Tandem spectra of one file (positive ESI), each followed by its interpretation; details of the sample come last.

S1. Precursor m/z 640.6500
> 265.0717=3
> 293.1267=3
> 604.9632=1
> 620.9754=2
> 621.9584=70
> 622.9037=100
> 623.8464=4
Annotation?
Reads as inorganic or metal-containing ion. RT 65.9 min.

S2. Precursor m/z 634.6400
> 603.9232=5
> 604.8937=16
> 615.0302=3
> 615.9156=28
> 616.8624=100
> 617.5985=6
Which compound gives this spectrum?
Reads as inorganic or metal-containing ion. RT 66.0 min.

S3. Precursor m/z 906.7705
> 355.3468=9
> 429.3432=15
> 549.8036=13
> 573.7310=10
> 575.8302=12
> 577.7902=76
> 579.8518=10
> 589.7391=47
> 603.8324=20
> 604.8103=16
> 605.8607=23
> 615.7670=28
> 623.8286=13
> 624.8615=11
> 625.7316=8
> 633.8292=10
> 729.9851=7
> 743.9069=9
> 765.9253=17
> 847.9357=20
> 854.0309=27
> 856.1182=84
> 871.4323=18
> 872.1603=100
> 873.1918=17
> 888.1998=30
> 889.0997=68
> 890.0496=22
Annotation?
Reads as siloxane background ion. A better scan would help confirm this. RT 66.5 min.

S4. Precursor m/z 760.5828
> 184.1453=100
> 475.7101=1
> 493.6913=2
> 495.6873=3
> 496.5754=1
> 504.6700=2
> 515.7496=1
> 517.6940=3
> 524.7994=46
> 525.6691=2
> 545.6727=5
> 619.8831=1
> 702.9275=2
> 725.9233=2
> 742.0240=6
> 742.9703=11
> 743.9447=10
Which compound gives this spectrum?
Ion formula probably C42H83NO8P+. Class: Glycerophospholipids. RT 66.6 min.

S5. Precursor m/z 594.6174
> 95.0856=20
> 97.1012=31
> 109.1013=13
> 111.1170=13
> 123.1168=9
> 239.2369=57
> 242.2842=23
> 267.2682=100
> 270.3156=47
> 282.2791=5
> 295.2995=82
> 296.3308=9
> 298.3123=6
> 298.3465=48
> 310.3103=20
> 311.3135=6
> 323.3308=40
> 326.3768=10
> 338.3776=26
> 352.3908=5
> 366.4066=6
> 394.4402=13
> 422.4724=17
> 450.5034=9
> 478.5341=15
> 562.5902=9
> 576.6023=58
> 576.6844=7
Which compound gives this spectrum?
Ion C39H80NO2+, likely [M+H]+ of C39H79NO2; structure open. A better scan would help confirm this. RT 66.2 min.

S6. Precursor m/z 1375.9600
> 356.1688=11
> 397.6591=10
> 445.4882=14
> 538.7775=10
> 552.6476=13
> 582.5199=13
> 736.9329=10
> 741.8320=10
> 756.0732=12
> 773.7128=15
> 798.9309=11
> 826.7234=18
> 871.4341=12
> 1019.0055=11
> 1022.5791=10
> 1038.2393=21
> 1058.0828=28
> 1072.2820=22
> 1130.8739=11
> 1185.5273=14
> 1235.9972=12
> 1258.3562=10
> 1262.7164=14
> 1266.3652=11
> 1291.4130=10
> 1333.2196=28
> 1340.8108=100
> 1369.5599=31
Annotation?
Ion formula probably C73H142NaO17P2+. Much of the strong signal is not assigned to this ion. RT 65.9 min.

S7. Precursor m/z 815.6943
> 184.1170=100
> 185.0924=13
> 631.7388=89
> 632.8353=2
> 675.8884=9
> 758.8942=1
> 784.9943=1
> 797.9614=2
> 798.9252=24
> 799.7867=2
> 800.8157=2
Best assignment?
Ion formula probably C47H96N2O6P+. A better scan would help confirm this. Much of the strong signal is not assigned to this ion. RT 66.2 min.

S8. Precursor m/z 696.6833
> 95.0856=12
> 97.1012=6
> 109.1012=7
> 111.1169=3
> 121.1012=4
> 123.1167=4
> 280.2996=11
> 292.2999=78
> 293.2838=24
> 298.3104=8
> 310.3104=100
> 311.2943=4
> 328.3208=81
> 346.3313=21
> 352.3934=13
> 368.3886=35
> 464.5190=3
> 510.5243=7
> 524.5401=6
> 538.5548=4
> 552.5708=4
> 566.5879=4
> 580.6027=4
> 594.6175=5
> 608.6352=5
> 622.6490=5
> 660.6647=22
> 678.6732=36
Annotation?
Peaks explained: 328.3208 C20H42NO2+, 310.3104 C20H40NO+. Tentatively the lipid Cer 44:0;O3 (C44H89NO4, [M+H]+). RT 66.5 min.

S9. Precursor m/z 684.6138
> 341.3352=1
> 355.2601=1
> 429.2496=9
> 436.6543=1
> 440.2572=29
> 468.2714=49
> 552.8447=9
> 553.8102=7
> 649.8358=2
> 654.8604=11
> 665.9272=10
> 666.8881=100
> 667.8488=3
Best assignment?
Ion formula C41H82NO6+; adduct and structure open. A better scan would help confirm this. Much of the strong signal is not assigned to this ion. RT 66.3 min.

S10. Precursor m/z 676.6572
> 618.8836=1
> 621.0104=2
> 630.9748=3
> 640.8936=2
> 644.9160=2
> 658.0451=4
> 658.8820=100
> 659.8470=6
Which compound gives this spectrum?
Ion formula probably C44H86NO3+. A better scan would help confirm this. Much of the strong signal is not assigned to this ion. RT 66.2 min.

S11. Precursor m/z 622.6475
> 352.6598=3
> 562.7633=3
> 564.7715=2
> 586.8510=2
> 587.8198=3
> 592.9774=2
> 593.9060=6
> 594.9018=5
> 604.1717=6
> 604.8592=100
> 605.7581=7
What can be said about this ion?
Ion formula probably C41H84NO2+. A better scan would help confirm this. RT 66.1 min.

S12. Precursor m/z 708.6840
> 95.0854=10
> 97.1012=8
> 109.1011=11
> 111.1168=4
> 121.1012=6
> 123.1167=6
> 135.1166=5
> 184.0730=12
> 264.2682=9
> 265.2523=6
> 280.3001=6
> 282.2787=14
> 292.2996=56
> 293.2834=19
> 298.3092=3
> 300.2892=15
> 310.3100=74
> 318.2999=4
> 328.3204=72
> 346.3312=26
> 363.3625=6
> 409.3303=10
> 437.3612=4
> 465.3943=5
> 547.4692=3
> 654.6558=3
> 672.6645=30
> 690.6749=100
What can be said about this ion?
Fragments: 690.6749 C45H88NO3+, 328.3204 C20H42NO2+, 310.3100 C20H40NO+, 292.2996 C20H38N+. Ion C45H90NO4+, likely [M+H]+ of C45H89NO4; structure open. Class: Sphingolipids. RT 65.8 min.

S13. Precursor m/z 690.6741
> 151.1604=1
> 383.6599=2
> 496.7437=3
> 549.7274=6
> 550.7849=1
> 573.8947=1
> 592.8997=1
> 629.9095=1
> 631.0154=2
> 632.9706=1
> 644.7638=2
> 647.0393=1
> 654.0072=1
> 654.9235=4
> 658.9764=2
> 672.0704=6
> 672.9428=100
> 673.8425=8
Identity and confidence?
Reads as inorganic or metal-containing ion. RT 66.7 min.

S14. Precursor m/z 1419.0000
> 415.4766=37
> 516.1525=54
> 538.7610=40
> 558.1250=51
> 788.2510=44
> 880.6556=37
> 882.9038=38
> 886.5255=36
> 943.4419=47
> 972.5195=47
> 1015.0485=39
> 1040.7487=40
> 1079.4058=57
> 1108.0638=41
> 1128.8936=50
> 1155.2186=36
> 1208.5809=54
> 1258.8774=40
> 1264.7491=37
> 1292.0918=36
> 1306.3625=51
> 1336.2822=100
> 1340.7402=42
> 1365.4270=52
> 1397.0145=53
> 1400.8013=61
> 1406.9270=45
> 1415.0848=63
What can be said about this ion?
Ion formula probably C77H146NO17P2+. This ion alone may not settle the call. Much of the strong signal is not assigned to this ion. RT 66.2 min.

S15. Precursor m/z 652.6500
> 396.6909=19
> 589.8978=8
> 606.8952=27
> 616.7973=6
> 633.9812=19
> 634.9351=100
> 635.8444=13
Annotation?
Reads as inorganic or metal-containing ion. RT 66.0 min.

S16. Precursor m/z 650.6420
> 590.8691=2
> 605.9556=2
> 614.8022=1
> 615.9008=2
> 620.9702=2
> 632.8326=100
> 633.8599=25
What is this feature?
Ion formula probably C42H84NO3+. A better scan would help confirm this. RT 66.3 min.

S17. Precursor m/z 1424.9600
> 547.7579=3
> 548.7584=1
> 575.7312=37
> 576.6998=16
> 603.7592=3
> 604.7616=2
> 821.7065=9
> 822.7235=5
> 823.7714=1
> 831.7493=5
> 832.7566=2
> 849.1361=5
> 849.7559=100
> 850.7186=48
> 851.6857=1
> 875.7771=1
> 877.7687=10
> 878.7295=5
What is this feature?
Ion formula probably C77H142NaO17P2+. What was isolated is the M+1 isotope of that ion. RT 66.5 min.

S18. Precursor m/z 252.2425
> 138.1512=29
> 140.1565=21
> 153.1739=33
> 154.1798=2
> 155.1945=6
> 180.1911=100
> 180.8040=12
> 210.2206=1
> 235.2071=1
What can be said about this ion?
Ion formula C15H30N3+; adduct and structure open. A better scan would help confirm this. Much of the strong signal is not assigned to this ion. RT 65.7 min.

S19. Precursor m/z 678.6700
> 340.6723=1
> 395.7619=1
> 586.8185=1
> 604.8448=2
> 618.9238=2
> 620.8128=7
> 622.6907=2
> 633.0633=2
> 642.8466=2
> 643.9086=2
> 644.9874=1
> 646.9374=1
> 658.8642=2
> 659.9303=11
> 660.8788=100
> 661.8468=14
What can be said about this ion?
Reads as inorganic or metal-containing ion. RT 65.9 min.

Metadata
Sample origin: Homo sapiens
Instrument: LTQ Orbitrap Velos
Time: 0 h
Method: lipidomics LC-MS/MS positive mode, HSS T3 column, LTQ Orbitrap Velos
Treatment: icMERS-CoV infection
Material: primary human airway epithelial cells
Data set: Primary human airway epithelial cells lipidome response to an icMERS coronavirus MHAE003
